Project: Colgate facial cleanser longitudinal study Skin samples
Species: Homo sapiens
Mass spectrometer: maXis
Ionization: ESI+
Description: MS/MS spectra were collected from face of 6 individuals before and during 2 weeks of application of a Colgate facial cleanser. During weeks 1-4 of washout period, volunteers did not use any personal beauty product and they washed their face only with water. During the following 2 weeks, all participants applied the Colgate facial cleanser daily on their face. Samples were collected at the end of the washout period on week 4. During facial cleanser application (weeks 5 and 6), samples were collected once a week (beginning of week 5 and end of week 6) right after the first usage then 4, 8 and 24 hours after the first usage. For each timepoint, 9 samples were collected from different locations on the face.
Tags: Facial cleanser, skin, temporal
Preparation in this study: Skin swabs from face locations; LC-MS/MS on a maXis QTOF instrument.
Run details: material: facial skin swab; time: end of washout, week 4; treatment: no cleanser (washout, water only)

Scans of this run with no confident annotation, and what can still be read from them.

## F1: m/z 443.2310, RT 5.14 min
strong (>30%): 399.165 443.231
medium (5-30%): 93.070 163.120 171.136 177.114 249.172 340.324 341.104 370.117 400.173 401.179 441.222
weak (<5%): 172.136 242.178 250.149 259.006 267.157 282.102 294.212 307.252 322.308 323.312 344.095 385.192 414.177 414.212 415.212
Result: The ion is C28H31N2O3+. A better scan would help confirm this.

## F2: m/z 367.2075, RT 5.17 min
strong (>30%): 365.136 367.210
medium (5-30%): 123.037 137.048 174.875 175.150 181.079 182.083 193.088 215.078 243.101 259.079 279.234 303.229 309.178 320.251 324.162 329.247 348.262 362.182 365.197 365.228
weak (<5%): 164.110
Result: Ion formula probably C18H32NaO6+. Another ion of the same compound would help confirm this. Much of the strong signal is not assigned to this ion.

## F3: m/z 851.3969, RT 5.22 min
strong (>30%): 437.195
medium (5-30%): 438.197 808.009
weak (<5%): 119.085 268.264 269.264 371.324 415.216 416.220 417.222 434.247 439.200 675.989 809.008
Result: Ion formula probably C48H60NaO12+.

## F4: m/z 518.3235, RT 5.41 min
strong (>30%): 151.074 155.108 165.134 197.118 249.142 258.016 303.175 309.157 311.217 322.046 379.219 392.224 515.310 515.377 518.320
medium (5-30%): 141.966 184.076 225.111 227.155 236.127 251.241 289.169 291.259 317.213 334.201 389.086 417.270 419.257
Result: Ion formula probably C26H49NO7P+. A better scan would help confirm this.

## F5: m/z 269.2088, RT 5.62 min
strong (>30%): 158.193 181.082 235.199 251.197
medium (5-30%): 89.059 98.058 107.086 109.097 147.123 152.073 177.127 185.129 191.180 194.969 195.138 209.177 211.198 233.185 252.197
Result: The ion is C16H29O3+. A better scan would help confirm this.

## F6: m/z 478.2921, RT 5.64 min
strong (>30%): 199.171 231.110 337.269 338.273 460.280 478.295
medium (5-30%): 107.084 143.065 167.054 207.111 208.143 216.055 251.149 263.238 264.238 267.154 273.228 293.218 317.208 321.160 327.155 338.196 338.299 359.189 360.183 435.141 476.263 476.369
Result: Ion formula probably C23H45NO7P+. A better scan would help confirm this.

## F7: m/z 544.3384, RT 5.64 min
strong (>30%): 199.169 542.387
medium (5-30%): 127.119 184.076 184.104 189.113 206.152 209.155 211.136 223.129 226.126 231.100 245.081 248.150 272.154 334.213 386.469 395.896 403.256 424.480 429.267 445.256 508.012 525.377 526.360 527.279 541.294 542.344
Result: Ion formula probably C28H51NO7P+.

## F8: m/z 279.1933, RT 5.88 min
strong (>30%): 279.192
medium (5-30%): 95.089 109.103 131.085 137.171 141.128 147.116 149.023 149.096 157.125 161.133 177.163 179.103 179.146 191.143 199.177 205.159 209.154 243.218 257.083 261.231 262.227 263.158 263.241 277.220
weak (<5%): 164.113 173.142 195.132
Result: Losses from the precursor: HCl to 243.218. Low-mass fragments fit 147.116 C11H15+, 141.128 C9H17O+.

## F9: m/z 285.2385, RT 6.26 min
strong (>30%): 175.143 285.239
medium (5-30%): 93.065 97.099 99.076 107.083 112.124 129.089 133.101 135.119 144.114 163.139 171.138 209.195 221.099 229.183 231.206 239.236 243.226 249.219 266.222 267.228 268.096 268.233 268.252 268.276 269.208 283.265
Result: Losses from the precursor: H2O to 267.228, 2 H2O to 249.219, 3 H2O to 231.206.

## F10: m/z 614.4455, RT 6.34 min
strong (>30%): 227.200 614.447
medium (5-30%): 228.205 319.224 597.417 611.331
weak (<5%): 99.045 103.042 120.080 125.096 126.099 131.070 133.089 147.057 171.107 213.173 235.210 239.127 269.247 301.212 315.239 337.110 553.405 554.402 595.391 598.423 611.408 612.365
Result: [M+NH4]+ of C30H60O11; a weak lead is CCCCCCCCCCCC(=O)OCCOCCOCCOCCOCCOCCOCCOCCOCCO or something close to it.
Possible structures for C30H60O11 [M+NH4]+ (probability): CCCCCCCCCCCC(=O)OCCOCCOCCOCCOCCOCCOCCOCCOCCO, p=65%; other, p=35%
Peaks: 614.447 C30H64NO11+ precursor; 597.417 C30H61O11+; 319.224 C20H31O3+; 227.200 C14H27O2+

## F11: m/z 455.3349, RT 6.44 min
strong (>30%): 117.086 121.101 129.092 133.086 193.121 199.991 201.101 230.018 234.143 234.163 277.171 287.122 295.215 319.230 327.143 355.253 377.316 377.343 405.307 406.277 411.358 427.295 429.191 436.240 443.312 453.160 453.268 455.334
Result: Ion formula probably C24H48NaO6+. Another ion of the same compound would help confirm this. Much of the strong signal is not assigned to this ion.

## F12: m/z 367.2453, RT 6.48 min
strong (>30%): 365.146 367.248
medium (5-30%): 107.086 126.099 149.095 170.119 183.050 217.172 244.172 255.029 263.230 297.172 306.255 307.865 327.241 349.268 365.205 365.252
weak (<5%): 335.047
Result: Ion formula probably C19H36NaO5+. Another ion of the same compound would help confirm this.

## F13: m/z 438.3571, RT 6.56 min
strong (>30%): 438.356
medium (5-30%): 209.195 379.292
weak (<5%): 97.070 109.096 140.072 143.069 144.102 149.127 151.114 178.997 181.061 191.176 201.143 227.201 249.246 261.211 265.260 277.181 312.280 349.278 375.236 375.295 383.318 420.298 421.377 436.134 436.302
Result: Ion formula probably C24H49NNaO4+. Another ion of the same compound would help confirm this.

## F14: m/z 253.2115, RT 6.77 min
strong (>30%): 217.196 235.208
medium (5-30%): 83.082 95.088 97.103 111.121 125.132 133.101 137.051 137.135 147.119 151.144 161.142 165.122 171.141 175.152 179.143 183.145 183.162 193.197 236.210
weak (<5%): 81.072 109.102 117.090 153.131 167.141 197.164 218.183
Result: Low-mass fragments fit 165.122 C6H17N2O3+.

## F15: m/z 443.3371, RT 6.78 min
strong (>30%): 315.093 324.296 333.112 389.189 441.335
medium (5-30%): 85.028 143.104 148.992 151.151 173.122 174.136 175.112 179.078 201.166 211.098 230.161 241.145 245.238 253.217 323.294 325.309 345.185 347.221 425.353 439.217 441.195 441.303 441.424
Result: Low-mass fragments fit 85.028 C4H5O2+.

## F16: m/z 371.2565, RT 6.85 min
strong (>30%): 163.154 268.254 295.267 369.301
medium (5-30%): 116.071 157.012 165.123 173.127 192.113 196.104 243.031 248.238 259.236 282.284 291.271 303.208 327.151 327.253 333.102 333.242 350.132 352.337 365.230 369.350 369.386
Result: Low-mass fragments fit 163.154 C6H19N4O+, 116.071 C5H10NO2+.

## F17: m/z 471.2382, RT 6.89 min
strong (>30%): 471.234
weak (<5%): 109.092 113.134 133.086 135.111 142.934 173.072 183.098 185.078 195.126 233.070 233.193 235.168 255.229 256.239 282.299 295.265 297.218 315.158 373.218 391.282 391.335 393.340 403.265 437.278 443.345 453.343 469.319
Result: Losses from the precursor: SO3 to 391.282.

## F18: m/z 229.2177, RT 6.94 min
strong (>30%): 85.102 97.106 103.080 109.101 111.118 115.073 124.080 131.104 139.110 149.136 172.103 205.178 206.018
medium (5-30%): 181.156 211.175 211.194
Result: Low-mass fragments fit 111.118 C8H15+, 85.102 C6H13+.

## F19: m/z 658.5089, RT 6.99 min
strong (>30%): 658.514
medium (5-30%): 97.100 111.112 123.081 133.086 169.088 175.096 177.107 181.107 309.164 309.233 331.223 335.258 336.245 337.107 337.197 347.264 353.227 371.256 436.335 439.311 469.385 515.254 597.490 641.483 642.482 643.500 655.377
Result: Ion formula probably C33H72NO11+.
